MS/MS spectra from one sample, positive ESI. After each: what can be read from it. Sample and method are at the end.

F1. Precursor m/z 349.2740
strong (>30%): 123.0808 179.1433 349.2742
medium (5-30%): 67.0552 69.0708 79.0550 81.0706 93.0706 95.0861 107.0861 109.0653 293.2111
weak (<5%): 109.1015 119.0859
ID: [M+H]+ of C22H36O3; a weak lead is 12,15-Epoxy-13,14-dimethyleicosa-10,12,14-trienoic acid, CCCCCc1oc(C=CCCCCCCCCC(=O)O)c(C)c1C or something close to it. Class: Fatty Acyls. CE 27.5.
Peaks: 67.0552 C5H7+; 69.0708 C5H9+; 79.0550 C6H7+; 81.0706 C6H9+; 93.0706 C7H9+; 95.0861 C7H11+; 107.0861 C8H11+; 109.0653 C7H9O+; 109.1015 C8H13+; 119.0859 C9H11+; 123.0808 C8H11O+; 179.1433 C12H19O+; 293.2111 C18H29O3+ (loss of C4H8); 349.2742 precursor
Structure candidates for C22H36O3 [M+H]+, most likely first: 12,15-Epoxy-13,14-dimethyleicosa-10,12,14-trienoic acid, CCCCCc1oc(C=CCCCCCCCCC(=O)O)c(C)c1C: 54%; something else: 46%

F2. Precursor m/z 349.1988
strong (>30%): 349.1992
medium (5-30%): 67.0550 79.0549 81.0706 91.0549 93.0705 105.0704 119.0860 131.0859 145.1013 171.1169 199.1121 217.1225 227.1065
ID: Ion formula probably C18H30NaO5+. This spectrum alone may not be enough to confirm it. CE 27.5.
Peaks: 67.0550 C5H7+; 79.0549 C6H7+; 81.0706 C6H9+; 91.0549 C7H7+; 93.0705 C7H9+; 105.0704 C8H9+; 119.0860 C9H11+; 131.0859 C10H11+; 145.1013 C11H13+; 171.1169 C13H15+; 349.1992 precursor

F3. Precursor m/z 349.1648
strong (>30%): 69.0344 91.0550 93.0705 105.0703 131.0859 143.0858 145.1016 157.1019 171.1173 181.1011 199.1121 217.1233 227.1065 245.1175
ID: C19H25O6+; most likely C19H24O6 as [M+H]+. No structure assigned. Class: Prenol lipids. CE 27.5.
Peaks: 69.0344 C4H5O+; 91.0550 C7H7+; 93.0705 C7H9+; 105.0703 C8H9+; 131.0859 C10H11+; 143.0858 C11H11+; 145.1016 C11H13+; 157.1019 C12H13+; 171.1173 C13H15+; 181.1011 C14H13+; 199.1121 C14H15O+; 217.1233 C14H17O2+; 227.1065 C15H15O2+; 245.1175 C15H17O3+

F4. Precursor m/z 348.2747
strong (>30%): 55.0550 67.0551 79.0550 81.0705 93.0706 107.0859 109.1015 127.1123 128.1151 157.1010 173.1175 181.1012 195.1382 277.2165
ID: C18H38NO5+; most likely C18H34O5 as [M+NH4]+. No structure assigned. CE 27.5.
Peaks: 55.0550 C4H7+; 67.0551 C5H7+; 79.0550 C6H7+; 81.0705 C6H9+; 93.0706 C7H9+; 107.0859 C8H11+; 109.1015 C8H13+; 127.1123 C8H15O+; 157.1010 C12H13+; 173.1175 C9H17O3+; 277.2165 C18H29O2+ (loss of H9NO3)

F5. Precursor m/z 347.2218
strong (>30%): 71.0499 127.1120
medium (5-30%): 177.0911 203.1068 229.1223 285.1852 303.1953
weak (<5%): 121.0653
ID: C21H31O4+; most likely C21H30O4 as [M+H]+. No structure assigned. CE 27.5.
Peaks: 71.0499 C4H7O+; 121.0653 C8H9O+; 127.1120 C8H15O+; 177.0911 C11H13O2+; 203.1068 C13H15O2+; 229.1223 C15H17O2+; 285.1852 C19H25O2+ (loss of C2H6O2)

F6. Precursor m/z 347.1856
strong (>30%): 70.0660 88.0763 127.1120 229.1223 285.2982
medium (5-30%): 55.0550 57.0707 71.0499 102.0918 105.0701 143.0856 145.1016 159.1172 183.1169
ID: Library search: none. No formula scored well. Fragments with one fitting formula: 159.1172 C12H15+, 145.1016 C11H13+, 143.0856 C11H11+, 127.1120 C8H15O+, 105.0701 C8H9+, 102.0918 C5H12NO+, 88.0763 C4H10NO+. CE 27.5.

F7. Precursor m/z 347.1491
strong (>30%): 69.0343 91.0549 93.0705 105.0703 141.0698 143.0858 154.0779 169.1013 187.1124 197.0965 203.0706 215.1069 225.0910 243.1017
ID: C19H23O6+; most likely C19H22O6 as [M+H]+. No structure assigned. CE 27.5.
Peaks: 69.0343 C4H5O+; 91.0549 C7H7+; 93.0705 C7H9+; 105.0703 C8H9+; 141.0698 C11H9+; 143.0858 C11H11+; 154.0779 C12H10+•; 169.1013 C13H13+; 187.1124 C13H15O+; 197.0965 C14H13O+; 203.0706 C12H11O3+; 215.1069 C14H15O2+; 225.0910 C15H13O2+; 243.1017 C15H15O3+

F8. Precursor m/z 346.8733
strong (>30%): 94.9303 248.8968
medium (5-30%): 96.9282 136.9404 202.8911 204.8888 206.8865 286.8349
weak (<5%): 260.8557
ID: Likely inorganic or metal-containing ion. CE 27.5.

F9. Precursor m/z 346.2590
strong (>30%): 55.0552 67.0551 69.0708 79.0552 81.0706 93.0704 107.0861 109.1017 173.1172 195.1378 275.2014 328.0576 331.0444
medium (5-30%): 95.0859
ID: C18H36NO5+; most likely C18H32O5 as [M+NH4]+. No structure assigned. CE 27.5.
Peaks: 55.0552 C4H7+; 67.0551 C5H7+; 69.0708 C5H9+; 79.0552 C6H7+; 81.0706 C6H9+; 93.0704 C7H9+; 95.0859 C7H11+; 107.0861 C8H11+; 109.1017 C8H13+; 173.1172 C9H17O3+; 275.2014 C18H27O2+ (loss of H9NO3)

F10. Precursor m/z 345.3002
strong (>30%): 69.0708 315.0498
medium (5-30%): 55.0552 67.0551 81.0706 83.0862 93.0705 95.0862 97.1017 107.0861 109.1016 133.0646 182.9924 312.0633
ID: Ion formula probably C20H41O4+. CE 27.5.
Peaks: 55.0552 C4H7+; 67.0551 C5H7+; 69.0708 C5H9+; 81.0706 C6H9+; 83.0862 C6H11+; 93.0705 C7H9+; 95.0862 C7H11+; 97.1017 C7H13+; 107.0861 C8H11+; 109.1016 C8H13+
Structure candidates for C20H40O4 [M+H]+, most likely first: Solutol HS 15, CCCCCCC(O)CCCCCCCCCCC(=O)OCCO: 8%; 6,12-dihydroxyicosanoic acid, CCCCCCCCC(O)CCCCCC(O)CCCCC(=O)O: 7%; something else: 85%

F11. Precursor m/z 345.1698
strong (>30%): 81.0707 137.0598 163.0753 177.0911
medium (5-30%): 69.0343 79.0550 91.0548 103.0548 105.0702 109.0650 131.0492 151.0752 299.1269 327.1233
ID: C20H25O5+; most likely C20H24O5 as [M+H]+. No structure assigned. CE 27.5.
Peaks: 69.0343 C4H5O+; 79.0550 C6H7+; 81.0707 C6H9+; 91.0548 C7H7+; 103.0548 C8H7+; 105.0702 C8H9+; 109.0650 C7H9O+; 131.0492 C9H7O+; 137.0598 C8H9O2+; 151.0752 C9H11O2+; 163.0753 C10H11O2+; 177.0911 C11H13O2+

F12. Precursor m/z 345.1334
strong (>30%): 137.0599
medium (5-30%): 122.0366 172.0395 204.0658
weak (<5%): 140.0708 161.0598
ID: C19H21O6+; most likely C19H20O6 as [M+H]+. No structure assigned. CE 27.5.
Peaks: 137.0599 C8H9O2+; 161.0598 C10H9O2+

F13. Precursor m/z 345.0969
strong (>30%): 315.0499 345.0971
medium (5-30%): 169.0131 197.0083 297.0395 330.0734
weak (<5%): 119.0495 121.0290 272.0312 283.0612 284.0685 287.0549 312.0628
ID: [M+H]+ of C18H16O7; a weak lead is Tenaxin I, COc1c(OC)c(O)c2c(=O)cc(-c3ccccc3O)oc2c1OC or something close to it. Class: Flavonoids. CE 27.5.
Peaks: 119.0495 C8H7O+; 121.0290 C7H5O2+; 169.0131 C7H5O5+; 197.0083 C8H5O6+; 283.0612 C16H11O5+ (loss of C2H6O2); 287.0549 C15H11O6+ (loss of C3H6O); 297.0395 C16H9O6+ (loss of C2H8O); 315.0499 C16H11O7+ (loss of C2H6); 330.0734 C17H14O7+•; 345.0971 precursor
Structure candidates for C18H16O7 [M+H]+, most likely first: Xanthomicrol, COc1c(OC)c(O)c2c(=O)cc(-c3ccc(O)cc3)oc2c1OC: 30%; Tenaxin I, COc1c(OC)c(O)c2c(=O)cc(-c3ccccc3O)oc2c1OC: 18%; something else: 52%

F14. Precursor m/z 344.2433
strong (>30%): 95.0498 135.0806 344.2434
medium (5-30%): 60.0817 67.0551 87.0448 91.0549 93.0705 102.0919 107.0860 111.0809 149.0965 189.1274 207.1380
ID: Ion formula probably C18H34NO5+. CE 27.5.
Peaks: 60.0817 C3H10N+; 67.0551 C5H7+; 87.0448 C4H7O2+; 91.0549 C7H7+; 93.0705 C7H9+; 95.0498 C6H7O+; 102.0919 C5H12NO+; 107.0860 C8H11+; 111.0809 C7H11O+; 135.0806 C9H11O+; 149.0965 C10H13O+; 189.1274 C13H17O+; 344.2434 precursor

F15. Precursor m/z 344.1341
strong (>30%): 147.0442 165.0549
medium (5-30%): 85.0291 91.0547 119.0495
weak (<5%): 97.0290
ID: [M+NH4]+ of C15H18O8; a weak lead is Coumaroyl Hexoside, O=C(C=Cc1ccc(O)cc1)OC1OC(CO)C(O)C(O)C1O or something close to it. Class: Cinnamic acids and derivatives. CE 27.5.
Peaks: 85.0291 C4H5O2+; 91.0547 C7H7+; 97.0290 C5H5O2+; 119.0495 C8H7O+; 147.0442 C9H7O2+; 165.0549 C9H9O3+
Structure candidates for C15H18O8 [M+NH4]+, most likely first: Coumaroyl Hexoside, O=C(C=Cc1ccc(O)cc1)OC1OC(CO)C(O)C(O)C1O: 55%; O=C(C=Cc1ccccc1O)OC1OC(CO)C(O)C(O)C1O: 5%; O=C(C=Cc1ccc(O)cc1)OCC1OC(O)C(O)C(O)C1O: 4%; O=C(O)C=Cc1ccc(OC2OC(CO)C(O)C(O)C2O)cc1: 4%; something else: 32%

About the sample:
Study organism: Helianthus annuus
Instrument: Q Exactive
Data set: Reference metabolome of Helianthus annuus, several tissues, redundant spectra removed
